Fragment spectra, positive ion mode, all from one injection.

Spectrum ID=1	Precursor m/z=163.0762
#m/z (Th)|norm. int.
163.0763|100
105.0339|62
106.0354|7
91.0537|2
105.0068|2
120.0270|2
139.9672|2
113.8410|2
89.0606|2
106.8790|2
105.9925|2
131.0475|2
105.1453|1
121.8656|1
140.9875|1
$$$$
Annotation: The ion is C10H11O2+. A better scan would help confirm this. Estimated probability 0.98. RT 6.3 min.
Structure candidates for C10H10O2 [M+H]+, most likely first: Allyl benzoate, C=CCOC(=O)c1ccccc1 (0.26); Benzoylacetone, CC(=O)CC(=O)c1ccccc1 (0.16); cyclopropyl benzoate, O=C(OC1CC1)c1ccccc1 (0.05); 2-(oxiran-2-yl)-1-phenylethanone, O=C(CC1CO1)c1ccccc1 (0.03); not listed (0.50)
Assigned peaks: 163.0763: precursor; 105.0339: C7H5O+ (C3H6O lost)

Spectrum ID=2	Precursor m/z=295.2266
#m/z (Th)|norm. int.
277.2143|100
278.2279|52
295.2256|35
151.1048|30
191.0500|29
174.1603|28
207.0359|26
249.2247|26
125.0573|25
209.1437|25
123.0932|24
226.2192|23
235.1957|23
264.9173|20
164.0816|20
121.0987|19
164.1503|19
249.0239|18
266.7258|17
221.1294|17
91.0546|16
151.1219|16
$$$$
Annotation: Ion formula probably C18H31O3+. Much of the strong signal is not assigned to this ion. RT 6.3 min.

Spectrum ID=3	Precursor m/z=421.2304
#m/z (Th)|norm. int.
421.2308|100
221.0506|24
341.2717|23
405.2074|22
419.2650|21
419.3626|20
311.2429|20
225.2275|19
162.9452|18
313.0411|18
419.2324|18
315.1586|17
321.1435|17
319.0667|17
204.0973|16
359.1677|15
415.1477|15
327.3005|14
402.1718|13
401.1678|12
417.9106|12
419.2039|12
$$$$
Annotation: Ion formula probably C18H39NaO7P+. A better scan would help confirm this. Much of the strong signal is not assigned to this ion. RT 6.4 min.

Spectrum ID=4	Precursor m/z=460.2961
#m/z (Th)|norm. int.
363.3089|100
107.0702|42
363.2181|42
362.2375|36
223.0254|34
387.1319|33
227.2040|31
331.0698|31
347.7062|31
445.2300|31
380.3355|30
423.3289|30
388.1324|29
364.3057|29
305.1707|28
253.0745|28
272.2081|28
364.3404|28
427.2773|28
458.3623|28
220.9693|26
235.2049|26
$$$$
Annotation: Ion formula probably C20H46NO8S+. A better scan would help confirm this. RT 6.4 min.

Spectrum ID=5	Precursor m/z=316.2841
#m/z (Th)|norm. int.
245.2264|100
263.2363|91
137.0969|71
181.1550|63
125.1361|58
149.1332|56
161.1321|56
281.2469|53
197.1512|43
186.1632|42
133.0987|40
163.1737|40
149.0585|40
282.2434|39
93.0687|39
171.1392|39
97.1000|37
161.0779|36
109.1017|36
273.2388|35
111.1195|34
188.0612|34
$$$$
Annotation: Ion formula probably C18H38NO3+. Much of the strong signal is not assigned to this ion. RT 6.4 min.

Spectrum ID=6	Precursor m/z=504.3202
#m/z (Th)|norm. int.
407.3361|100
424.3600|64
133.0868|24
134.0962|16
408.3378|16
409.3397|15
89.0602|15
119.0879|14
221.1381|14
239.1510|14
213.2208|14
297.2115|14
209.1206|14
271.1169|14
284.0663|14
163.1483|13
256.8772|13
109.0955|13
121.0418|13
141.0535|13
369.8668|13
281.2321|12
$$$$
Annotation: Ion formula probably C22H50NO9S+. A better scan would help confirm this. RT 6.4 min.

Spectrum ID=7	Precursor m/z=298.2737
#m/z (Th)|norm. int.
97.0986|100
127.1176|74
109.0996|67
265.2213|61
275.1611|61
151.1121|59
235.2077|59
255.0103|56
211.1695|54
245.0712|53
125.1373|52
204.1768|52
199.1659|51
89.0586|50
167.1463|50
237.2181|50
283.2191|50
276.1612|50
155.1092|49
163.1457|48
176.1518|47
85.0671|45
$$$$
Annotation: Ion formula probably C18H36NO2+. Much of the strong signal is not assigned to this ion. RT 6.4 min.

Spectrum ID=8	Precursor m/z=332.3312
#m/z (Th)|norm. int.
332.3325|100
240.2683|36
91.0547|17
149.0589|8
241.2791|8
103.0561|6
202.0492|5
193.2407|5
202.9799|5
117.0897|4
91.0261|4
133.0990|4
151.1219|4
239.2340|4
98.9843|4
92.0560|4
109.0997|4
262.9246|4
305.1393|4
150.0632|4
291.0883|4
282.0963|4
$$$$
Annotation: Tentatively Benzyl-dimethyl-tetradecylammonium, CCCCCCCCCCCCCC[N+](C)(C)Cc1ccccc1 or a related isomer (C23H42N, [M]+). RT 6.5 min.

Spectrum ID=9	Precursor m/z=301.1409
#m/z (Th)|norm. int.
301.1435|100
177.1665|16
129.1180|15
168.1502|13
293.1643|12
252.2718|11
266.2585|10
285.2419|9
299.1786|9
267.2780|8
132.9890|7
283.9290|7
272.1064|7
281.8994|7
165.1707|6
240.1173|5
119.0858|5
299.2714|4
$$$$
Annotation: Ion formula probably C16H22NaO4+. A better scan would help confirm this. RT 6.5 min.

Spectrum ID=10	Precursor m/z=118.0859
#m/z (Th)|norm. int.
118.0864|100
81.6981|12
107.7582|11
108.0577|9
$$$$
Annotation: The ion is C5H12NO2+. A better scan would help confirm this. RT 6.6 min.

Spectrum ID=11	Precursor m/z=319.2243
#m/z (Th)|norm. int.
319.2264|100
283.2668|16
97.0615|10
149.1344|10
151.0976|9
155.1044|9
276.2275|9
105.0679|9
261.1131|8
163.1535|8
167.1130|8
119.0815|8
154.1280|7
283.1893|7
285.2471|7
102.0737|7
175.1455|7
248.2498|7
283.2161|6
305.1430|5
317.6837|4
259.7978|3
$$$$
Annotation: The ion is C18H32NaO3+. This ion alone may not settle the call. RT 6.6 min.

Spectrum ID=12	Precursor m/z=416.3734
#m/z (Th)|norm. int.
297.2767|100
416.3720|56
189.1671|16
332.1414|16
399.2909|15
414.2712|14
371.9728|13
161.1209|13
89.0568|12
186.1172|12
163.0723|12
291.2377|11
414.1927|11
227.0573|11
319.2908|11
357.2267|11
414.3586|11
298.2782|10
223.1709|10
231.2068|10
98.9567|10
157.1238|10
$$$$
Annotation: Ion formula probably C24H50NO4+. A better scan would help confirm this. RT 6.6 min.

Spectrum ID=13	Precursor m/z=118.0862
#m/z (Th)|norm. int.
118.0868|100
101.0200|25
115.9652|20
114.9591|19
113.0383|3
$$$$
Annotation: Ion formula probably C5H12NO2+. RT 6.6 min.

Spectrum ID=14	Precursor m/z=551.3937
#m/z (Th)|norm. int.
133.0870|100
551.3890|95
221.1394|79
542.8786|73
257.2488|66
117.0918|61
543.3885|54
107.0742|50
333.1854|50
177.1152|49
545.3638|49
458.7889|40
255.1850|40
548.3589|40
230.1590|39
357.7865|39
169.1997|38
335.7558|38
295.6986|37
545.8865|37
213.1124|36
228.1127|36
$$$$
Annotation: Ion formula probably C32H55O7+. Much of the strong signal is not assigned to this ion. RT 6.7 min.

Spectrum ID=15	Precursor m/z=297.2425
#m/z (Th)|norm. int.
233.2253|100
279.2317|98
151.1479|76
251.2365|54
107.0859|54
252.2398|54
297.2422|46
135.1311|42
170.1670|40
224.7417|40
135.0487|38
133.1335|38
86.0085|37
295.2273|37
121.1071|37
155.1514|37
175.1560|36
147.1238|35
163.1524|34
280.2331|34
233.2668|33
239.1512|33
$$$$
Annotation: The ion is C18H33O3+. Much of the strong signal is not assigned to this ion. RT 6.7 min.

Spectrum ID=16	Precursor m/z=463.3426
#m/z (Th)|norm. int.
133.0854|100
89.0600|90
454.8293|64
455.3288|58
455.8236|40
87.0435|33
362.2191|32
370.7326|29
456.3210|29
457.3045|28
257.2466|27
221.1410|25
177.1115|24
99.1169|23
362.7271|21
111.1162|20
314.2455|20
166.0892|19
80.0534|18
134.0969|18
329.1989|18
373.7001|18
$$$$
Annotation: Ion formula probably C28H47O5+. A better scan would help confirm this. Much of the strong signal is not assigned to this ion. RT 6.7 min.

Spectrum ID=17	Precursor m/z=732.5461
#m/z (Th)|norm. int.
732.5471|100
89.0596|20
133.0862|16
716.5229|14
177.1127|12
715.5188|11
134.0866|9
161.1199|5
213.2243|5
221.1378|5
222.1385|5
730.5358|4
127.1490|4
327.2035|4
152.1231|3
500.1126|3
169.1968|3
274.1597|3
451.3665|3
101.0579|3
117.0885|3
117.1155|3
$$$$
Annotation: Ion formula probably C36H78NO13+. Estimated probability 0.79. RT 6.8 min.
Assigned peaks: 732.5471: precursor; 715.5188: C36H75O13+ (NH3 lost); 451.3665: C24H51O7+; 274.1597: C20H20N+; 221.1378: C10H21O5+; 177.1127: C8H17O4+; 133.0862: C6H13O3+; 127.1490: C9H19+; 89.0596: C4H9O2+

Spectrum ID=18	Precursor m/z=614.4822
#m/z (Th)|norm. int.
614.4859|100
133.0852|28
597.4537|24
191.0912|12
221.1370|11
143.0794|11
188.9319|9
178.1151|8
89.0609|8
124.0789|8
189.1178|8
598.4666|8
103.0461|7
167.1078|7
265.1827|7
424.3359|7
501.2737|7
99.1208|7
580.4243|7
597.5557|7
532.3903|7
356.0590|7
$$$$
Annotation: Ion formula probably C31H68NO10+. RT 6.8 min.

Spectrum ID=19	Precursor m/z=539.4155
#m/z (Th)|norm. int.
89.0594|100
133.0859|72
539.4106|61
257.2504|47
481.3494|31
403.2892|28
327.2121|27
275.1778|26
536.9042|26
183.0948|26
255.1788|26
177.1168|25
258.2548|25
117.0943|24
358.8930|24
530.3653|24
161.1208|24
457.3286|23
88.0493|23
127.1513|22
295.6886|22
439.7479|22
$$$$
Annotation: Ion formula probably C28H59O9+. A better scan would help confirm this. Much of the strong signal is not assigned to this ion. RT 6.9 min.

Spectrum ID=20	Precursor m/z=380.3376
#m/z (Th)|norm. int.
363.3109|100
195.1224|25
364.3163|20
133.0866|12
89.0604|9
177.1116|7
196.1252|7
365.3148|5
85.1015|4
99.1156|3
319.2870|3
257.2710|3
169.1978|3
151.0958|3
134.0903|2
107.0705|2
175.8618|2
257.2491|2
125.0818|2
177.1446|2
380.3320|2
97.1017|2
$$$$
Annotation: Likely 3,6,9,12-Tetraoxatetracosan-1-ol, CCCCCCCCCCCCOCCOCCOCCOCCO or a close isomer (C20H42O5, [M+NH4]+). Likely class: Organooxygen compounds. Estimated probability 0.82. RT 6.9 min.
Structure candidates for C20H42O5 [M+NH4]+, most likely first: 3,6,9,12-Tetraoxatetracosan-1-ol, CCCCCCCCCCCCOCCOCCOCCOCCO (0.82); not listed (0.18)
Assigned peaks: 363.3109: C20H43O5+ (NH3 lost); 195.1224: C8H19O5+

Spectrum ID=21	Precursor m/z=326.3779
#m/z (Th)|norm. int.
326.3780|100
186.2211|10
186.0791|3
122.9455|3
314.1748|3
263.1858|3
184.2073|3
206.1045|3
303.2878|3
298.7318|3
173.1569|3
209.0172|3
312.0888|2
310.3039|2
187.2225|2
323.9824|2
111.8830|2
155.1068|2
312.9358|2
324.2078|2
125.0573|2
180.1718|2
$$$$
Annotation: Tentatively Didecyl-dimethylammonium, CCCCCCCCCC[N+](C)(C)CCCCCCCCCC or a related isomer (C22H48N, [M]+). RT 6.9 min.

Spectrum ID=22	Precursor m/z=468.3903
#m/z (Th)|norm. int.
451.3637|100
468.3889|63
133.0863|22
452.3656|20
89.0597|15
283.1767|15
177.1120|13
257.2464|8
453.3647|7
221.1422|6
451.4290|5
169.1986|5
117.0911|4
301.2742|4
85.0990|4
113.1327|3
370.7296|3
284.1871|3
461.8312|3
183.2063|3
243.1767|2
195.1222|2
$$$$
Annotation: Tentatively Hexaethylene glycol monododecyl ether, CCCCCCCCCCCCOCCOCCOCCOCCOCCOCCO or a related isomer (C24H50O7, [M+NH4]+). Likely class: Organooxygen compounds. Estimated probability 0.69. RT 6.9 min.
Structure candidates for C24H50O7 [M+NH4]+, most likely first: Hexaethylene glycol monododecyl ether, CCCCCCCCCCCCOCCOCCOCCOCCOCCOCCO (0.69); not listed (0.31)
Assigned peaks: 468.3889: precursor; 451.3637: C24H51O7+ (NH3 lost); 283.1767: C12H27O7+; 257.2464: C16H33O2+

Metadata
Sample origin: Homo sapiens
Instrument: maXis
Study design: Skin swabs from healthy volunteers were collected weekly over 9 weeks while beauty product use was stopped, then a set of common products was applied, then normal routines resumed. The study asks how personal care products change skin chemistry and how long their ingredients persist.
Clinical group: healthy
Material: skin swab, Foot
Treatment: personal products resumed
Method: C18 positive ESI, maXis Q-TOF
Time: week 9
Data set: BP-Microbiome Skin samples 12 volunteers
